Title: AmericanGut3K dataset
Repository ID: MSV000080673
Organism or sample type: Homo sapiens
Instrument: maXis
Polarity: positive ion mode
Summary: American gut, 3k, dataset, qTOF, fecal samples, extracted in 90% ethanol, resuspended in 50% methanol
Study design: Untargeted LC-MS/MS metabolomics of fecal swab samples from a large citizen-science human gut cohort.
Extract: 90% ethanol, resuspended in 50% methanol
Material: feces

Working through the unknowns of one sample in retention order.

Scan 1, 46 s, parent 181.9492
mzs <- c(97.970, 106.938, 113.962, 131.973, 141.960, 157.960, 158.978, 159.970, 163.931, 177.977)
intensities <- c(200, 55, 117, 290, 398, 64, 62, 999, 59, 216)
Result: Likely inorganic or metal-containing ion. (p = 0.80)

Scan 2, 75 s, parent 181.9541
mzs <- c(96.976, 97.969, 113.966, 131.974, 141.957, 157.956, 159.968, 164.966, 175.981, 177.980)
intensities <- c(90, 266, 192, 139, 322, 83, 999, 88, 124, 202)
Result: Likely inorganic or metal-containing ion. (p = 0.80)

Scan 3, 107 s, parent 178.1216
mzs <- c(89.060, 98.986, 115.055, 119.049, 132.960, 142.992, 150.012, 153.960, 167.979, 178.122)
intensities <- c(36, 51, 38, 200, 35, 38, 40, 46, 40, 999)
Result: Best ion formula, uncertain: C11H16NO+. This scan alone may not settle the call.

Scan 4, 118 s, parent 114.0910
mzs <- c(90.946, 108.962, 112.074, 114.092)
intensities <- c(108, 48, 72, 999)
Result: The ion is C6H12NO+. This scan alone may not settle the call.

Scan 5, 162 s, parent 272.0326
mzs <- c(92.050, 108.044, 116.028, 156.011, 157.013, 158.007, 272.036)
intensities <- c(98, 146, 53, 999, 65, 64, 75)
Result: Formula candidates: C9H10N3O5S+ 0.17. Fragments with one fitting formula: 92.050 C6H6N+.

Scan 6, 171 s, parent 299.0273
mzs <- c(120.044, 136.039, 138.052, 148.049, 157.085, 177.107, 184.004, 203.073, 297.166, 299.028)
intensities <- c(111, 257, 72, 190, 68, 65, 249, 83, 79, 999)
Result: Best ion formula, uncertain: C10H11N4O3S2+. (p = 0.55).
Ranked candidates for C10H10N4O3S2 [M+H]+: Cc1nnc(NS(=O)(=O)c2ccc(NC=O)cc2)s1 (in silico): 0.08; 4-[(5-methyl-1,3,4-thiadiazol-2-yl)sulfamoyl]benzamide, Cc1nnc(NS(=O)(=O)c2ccc(C(N)=O)cc2)s1: 0.04; something else: 0.88
Peak formulas, by exact mass: 299.028 C10H11N4O3S2+ precursor; 184.004 C5H4N4O2S+•; 148.049 C7H6N3O+ (loss of C3H5NO2S2); 136.039 C7H6NO2+ (loss of C3H5N3OS2); 120.044 C7H6NO+ (loss of C3H5N3O2S2)

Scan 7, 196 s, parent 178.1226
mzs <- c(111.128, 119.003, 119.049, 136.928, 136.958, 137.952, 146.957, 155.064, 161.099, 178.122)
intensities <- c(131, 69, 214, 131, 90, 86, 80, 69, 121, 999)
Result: The ion is C11H16NO+.

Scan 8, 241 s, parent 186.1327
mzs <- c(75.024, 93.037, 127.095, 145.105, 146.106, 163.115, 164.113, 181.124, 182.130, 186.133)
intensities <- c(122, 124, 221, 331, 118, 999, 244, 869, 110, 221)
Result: No annotation.

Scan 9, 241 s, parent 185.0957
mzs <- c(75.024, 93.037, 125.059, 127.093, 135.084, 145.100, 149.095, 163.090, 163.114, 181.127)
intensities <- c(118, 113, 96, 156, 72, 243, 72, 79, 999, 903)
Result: Best ion formula, uncertain: C8H18NaOS+. This ion alone may not settle the call. Much of the strong signal is not assigned to this ion.

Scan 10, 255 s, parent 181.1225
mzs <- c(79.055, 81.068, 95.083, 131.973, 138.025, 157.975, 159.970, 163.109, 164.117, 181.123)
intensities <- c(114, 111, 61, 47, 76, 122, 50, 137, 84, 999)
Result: The ion is C11H17O2+. This scan alone may not settle the call.

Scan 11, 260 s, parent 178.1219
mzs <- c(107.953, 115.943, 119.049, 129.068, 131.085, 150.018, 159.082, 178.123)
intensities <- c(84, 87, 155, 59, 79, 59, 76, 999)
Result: Best ion formula, uncertain: C11H16NO+.

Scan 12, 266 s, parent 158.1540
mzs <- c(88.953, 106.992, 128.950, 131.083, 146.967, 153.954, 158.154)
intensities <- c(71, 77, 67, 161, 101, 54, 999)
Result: Best ion formula, uncertain: C9H20NO+.

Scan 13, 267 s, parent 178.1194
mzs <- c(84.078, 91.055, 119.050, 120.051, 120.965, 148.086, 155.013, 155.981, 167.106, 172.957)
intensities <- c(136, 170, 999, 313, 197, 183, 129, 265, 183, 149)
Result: Fragments with one fitting formula: 148.086 C8H10N3+.

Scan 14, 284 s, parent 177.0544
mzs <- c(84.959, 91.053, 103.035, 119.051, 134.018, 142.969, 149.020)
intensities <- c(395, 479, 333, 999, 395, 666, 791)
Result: The ion is C10H9O3+. This scan alone may not settle the call. Much of the strong signal is not assigned to this ion.

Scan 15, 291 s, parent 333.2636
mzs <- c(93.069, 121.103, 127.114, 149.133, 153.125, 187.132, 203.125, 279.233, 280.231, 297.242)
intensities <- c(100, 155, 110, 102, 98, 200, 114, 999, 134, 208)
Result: The ion is C18H37O5+. This scan alone may not settle the call.

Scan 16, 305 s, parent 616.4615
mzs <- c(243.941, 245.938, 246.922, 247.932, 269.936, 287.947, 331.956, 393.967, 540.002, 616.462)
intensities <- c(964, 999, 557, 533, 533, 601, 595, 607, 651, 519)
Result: Best ion formula, uncertain: C30H66NO11+. This scan alone may not settle the call. Much of the strong signal is not assigned to this ion.

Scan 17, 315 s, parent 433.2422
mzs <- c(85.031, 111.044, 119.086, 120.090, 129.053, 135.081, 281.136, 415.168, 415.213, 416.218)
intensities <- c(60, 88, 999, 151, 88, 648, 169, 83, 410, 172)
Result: Fragments with one fitting formula: 135.081 C9H11O+, 119.086 C9H11+.

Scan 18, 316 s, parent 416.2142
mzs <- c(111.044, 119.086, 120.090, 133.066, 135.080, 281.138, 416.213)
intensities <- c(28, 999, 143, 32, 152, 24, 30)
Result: Best ion formula, uncertain: C17H30N5O7+. The call may need more than this one scan. (p = 0.51).
Peak formulas, by exact mass: 416.213 C17H30N5O7+ precursor; 135.080 C9H11O+; 119.086 C9H11+

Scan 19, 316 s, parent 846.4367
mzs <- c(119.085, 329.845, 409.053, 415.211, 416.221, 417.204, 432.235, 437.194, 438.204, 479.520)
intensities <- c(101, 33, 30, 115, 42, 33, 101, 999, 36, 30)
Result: Best ion formula, uncertain: C48H64NO12+. This ion alone may not settle the call. (p = 0.62).
Peak formulas, by exact mass: 437.194 C26H29O6+; 416.221 C27H30NO3+; 415.211 C24H31O6+; 119.085 C9H11+

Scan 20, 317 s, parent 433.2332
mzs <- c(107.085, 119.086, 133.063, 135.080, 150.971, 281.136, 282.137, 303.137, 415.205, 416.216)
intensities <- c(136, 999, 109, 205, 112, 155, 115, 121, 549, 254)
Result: Fragments with one fitting formula: 119.086 C9H11+, 107.085 C8H11+.

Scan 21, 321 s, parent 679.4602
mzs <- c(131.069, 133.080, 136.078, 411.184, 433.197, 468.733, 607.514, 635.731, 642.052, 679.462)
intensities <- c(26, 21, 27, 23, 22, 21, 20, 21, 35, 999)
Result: Best ion formula, uncertain: C33H68NaO12+. This ion alone may not settle the call.

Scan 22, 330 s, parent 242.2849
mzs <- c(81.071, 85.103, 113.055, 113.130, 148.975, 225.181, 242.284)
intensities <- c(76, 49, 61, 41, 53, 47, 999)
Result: The ion is C16H36N+. This scan alone may not settle the call.

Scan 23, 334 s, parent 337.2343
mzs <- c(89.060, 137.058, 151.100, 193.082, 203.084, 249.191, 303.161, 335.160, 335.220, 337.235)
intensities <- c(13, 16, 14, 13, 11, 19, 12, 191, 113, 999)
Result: Best ion formula, uncertain: C18H34NaO4+. This scan alone may not settle the call.

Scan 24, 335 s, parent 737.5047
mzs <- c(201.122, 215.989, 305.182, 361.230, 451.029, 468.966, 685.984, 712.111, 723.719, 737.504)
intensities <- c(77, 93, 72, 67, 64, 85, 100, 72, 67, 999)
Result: Best ion formula, uncertain: C36H74NaO13+. This ion alone may not settle the call.

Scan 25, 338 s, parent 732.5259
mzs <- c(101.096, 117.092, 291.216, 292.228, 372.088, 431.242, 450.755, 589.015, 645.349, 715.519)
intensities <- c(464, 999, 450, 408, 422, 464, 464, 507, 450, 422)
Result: Fragments with one fitting formula: 117.092 C6H13O2+.

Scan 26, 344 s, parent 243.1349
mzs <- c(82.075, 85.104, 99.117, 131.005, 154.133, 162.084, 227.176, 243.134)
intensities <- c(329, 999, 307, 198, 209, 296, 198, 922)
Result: Best ion formula, uncertain: C14H20NaO2+. This scan alone may not settle the call.

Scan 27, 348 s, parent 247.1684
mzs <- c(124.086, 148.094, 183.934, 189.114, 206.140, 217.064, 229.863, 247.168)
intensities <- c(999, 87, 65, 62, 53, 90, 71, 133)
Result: Best ion formula, uncertain: C16H23O2+. This scan alone may not settle the call. Much of the strong signal is not assigned to this ion.

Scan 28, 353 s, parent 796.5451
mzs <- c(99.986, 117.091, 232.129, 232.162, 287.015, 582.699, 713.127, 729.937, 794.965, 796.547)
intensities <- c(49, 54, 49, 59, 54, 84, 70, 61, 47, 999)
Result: Best ion formula, uncertain: C42H80NNaO9P+. This ion alone may not settle the call.

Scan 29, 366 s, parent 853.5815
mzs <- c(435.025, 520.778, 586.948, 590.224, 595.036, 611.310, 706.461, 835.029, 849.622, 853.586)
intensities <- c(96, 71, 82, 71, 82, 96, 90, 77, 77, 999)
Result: Best ion formula, uncertain: C42H86NaO15+. This ion alone may not settle the call.

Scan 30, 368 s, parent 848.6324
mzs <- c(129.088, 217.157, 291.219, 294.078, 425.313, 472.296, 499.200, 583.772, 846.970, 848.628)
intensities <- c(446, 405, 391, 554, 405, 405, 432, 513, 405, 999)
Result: Best ion formula, uncertain: C42H90NO15+. This scan alone may not settle the call. Much of the strong signal is not assigned to this ion.

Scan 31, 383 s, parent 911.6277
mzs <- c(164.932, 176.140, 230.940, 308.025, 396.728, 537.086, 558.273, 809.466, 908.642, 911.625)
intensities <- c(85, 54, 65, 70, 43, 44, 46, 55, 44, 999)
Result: Best ion formula, uncertain: C45H92NaO16+. This ion alone may not settle the call.

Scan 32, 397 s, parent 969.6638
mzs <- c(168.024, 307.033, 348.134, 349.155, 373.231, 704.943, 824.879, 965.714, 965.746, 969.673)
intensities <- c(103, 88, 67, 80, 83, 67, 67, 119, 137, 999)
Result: Best ion formula, uncertain: C48H98NaO17+. This ion alone may not settle the call.

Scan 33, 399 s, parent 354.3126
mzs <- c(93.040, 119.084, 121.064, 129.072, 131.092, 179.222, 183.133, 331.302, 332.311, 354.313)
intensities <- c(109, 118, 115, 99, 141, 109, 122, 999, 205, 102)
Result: The ion is C23H41NNa+. This ion alone may not settle the call. Much of the strong signal is not assigned to this ion.

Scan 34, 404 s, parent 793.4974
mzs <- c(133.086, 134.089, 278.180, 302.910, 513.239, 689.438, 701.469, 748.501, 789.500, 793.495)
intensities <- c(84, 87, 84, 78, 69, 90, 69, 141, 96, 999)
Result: Best ion formula, uncertain: C38H74NaO15+. This ion alone may not settle the call.
